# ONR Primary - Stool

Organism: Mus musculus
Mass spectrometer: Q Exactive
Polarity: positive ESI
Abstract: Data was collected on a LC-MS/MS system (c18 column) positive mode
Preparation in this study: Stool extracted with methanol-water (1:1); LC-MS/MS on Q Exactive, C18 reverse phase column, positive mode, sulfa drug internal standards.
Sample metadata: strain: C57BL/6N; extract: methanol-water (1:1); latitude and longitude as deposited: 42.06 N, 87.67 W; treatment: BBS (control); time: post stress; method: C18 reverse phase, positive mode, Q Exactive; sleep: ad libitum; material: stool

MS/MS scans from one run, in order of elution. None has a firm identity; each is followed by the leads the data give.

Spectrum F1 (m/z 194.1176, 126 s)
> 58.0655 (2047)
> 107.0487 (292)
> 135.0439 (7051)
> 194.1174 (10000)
Ion C11H16NO2+, likely [M]+ of C11H16NO2; structure open.
Annotated peaks: 58.0655 = C3H8N+ | 107.0487 = C7H7O+ loss of C4H9NO | 135.0439 = C8H7O2+ loss of C3H9N | 194.1174 = precursor
Candidates for C11H16NO2 [M]+, with the chance of each: (4-carboxyphenyl)methyl-trimethylazanium, C[N+](C)(C)Cc1ccc(C(=O)O)cc1: 0.50 | (3-carboxyphenyl)methyl-trimethylazanium, C[N+](C)(C)Cc1cccc(C(=O)O)c1: 0.06 | something else: 0.44

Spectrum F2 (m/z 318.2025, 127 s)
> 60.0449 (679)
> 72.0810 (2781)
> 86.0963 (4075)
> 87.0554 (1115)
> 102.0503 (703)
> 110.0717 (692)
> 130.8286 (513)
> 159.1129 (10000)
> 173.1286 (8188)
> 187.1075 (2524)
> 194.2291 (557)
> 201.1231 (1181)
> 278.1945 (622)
[M+H]+ of C14H27N3O5; a weak lead is Ser-Val-Leu, CC(C)CC(NC(=O)C(NC(=O)C(N)CO)C(C)C)C(=O)O or something close to it. Likely class: Carboxylic acids and derivatives.
Annotated peaks: 60.0449 = C2H6NO+ | 72.0810 = C4H10N+ | 86.0963 = C5H12N+ | 87.0554 = C3H7N2O+ | 110.0717 = C5H8N3+ | 159.1129 = C7H15N2O2+ | 173.1286 = C8H17N2O2+ | 187.1075 = C8H15N2O3+ | 201.1231 = C9H17N2O3+
Candidates for C14H27N3O5 [M+H]+, with the chance of each: Ser-Val-Ile, CCC(C)C(NC(=O)C(NC(=O)C(N)CO)C(C)C)C(=O)O: 0.20 | Ser-Val-Leu, CC(C)CC(NC(=O)C(NC(=O)C(N)CO)C(C)C)C(=O)O: 0.15 | Ser-Leu-Val, CC(C)CC(NC(=O)C(N)CO)C(=O)NC(C(=O)O)C(C)C: 0.07 | something else: 0.58

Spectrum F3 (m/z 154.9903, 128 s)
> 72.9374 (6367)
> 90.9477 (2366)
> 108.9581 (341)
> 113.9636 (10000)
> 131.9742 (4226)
Reads as inorganic or metal-containing ion.

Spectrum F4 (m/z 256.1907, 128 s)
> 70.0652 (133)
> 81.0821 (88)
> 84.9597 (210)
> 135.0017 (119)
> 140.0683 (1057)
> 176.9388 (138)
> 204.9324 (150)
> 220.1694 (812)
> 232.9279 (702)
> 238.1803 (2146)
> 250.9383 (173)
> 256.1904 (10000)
Ion formula probably C14H26NO3+.
Annotated peaks: 70.0652 = C4H8N+ | 220.1694 = C14H22NO+ loss of 2 H2O | 238.1803 = C14H24NO2+ loss of H2O | 256.1904 = precursor

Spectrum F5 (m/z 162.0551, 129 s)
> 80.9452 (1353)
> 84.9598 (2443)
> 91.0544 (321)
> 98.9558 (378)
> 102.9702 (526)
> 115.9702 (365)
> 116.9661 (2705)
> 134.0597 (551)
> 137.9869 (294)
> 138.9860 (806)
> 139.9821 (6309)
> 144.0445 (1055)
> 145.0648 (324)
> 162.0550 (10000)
Probably not a sample metabolite as such: magnesium adduct ion, MgC3H12N3OS+.

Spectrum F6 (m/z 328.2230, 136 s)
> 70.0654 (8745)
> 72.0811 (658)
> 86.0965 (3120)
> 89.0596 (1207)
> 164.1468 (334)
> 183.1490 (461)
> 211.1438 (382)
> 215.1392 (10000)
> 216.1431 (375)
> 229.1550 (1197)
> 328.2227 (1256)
[M+H]+ of C16H29N3O4; a weak lead is CCC(C)C(NC(=O)C1CCCN1C(=O)C(N)C(C)C)C(=O)O or something close to it.
Annotated peaks: 70.0654 = C4H8N+ | 72.0811 = C4H10N+ | 86.0965 = C5H12N+ | 183.1490 = C10H19N2O+ | 215.1392 = C10H19N2O3+ | 229.1550 = C11H21N2O3+ loss of C5H9NO | 328.2227 = precursor
Candidates for C16H29N3O4 [M+H]+, with the chance of each: Ile-Pro-Val, CCC(C)C(N)C(=O)N1CCCC1C(=O)NC(C(=O)O)C(C)C: 0.28 | Leu-Pro-Val, CC(C)CC(N)C(=O)N1CCCC1C(=O)NC(C(=O)O)C(C)C: 0.10 | CCC(C)C(NC(=O)C1CCCN1C(=O)C(N)C(C)C)C(=O)O: 0.03 | something else: 0.59

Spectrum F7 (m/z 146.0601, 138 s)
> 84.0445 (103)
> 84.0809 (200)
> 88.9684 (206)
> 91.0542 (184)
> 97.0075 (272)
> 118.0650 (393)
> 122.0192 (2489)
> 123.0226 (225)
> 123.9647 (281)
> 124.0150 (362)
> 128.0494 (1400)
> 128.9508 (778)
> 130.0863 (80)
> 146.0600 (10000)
Ion formula C9H8NO+; adduct and structure open.

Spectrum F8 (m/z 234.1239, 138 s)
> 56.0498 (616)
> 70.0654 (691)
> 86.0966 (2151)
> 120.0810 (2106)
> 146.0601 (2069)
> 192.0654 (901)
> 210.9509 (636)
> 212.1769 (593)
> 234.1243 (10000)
Ion C12H16N3O2+, likely [M+H]+ of C12H15N3O2; structure open. This scan alone may not settle the call.
Annotated peaks: 56.0498 = C3H6N+ | 70.0654 = C4H8N+ | 86.0966 = C5H12N+ | 120.0810 = C8H10N+ | 146.0601 = C9H8NO+ loss of C3H8N2O | 234.1243 = precursor

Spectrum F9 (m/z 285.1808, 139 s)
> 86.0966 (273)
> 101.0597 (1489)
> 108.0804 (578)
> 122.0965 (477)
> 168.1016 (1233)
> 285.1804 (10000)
Ion formula probably C14H25N2O4+. This ion alone may not settle the call.
Annotated peaks: 86.0966 = C5H12N+ | 101.0597 = C5H9O2+ | 108.0804 = C7H10N+ | 122.0965 = C8H12N+ | 168.1016 = C9H14NO2+ | 285.1804 = precursor

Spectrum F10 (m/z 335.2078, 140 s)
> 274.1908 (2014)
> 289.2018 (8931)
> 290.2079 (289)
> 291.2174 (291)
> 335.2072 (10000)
Tentative formulas, best first: C17H27N4O3+ 0.85; C16H31O7+ 0.14. The first would be C17H26N4O3 as [M+H]+. If C17H27N4O3+: peaks explained: 289.2018 C16H25N4O+, 274.1908 C16H24N3O+. Losses from the precursor: CH2O2 to 289.2018.

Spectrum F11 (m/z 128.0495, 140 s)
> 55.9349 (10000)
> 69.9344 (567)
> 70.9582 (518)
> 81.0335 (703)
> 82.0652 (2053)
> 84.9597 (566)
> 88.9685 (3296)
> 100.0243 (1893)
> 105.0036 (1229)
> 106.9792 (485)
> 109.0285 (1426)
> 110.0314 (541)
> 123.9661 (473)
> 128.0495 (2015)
Ion formula C9H6N+; adduct and structure open. This ion alone may not settle the call. Some main peaks are unassigned, so the spectrum may be mixed.

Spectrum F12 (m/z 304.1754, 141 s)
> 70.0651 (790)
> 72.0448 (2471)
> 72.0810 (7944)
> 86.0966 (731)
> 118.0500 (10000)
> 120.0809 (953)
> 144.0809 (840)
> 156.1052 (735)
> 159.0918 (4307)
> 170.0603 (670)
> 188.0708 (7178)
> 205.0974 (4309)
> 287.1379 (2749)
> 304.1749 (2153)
Ion formula probably C14H26NO6+. The call may need more than this one scan.
Annotated peaks: 70.0651 = C4H8N+ | 72.0448 = C3H6NO+ | 72.0810 = C4H10N+ | 86.0966 = C5H12N+ | 118.0500 = C4H8NO3+ | 120.0809 = C8H10N+ | 144.0809 = C10H10N+ | 188.0708 = C11H10NO2+ | 304.1749 = precursor

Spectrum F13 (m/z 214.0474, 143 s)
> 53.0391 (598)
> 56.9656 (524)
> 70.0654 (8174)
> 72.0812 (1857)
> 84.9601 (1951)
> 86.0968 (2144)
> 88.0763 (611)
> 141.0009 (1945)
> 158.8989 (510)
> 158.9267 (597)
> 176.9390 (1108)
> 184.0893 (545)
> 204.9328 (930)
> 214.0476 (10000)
Ion formula probably C10H9NNaO3+. This ion alone may not settle the call.

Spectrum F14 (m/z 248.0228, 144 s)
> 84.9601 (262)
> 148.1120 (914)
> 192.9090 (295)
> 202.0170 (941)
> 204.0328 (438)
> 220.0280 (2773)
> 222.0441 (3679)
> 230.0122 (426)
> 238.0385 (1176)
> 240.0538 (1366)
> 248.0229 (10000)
Reads as metal adduct ion.

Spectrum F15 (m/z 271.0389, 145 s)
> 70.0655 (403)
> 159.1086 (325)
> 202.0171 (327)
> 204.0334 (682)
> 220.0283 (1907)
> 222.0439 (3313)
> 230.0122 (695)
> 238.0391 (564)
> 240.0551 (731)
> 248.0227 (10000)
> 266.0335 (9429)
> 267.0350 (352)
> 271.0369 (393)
Reads as metal adduct ion.
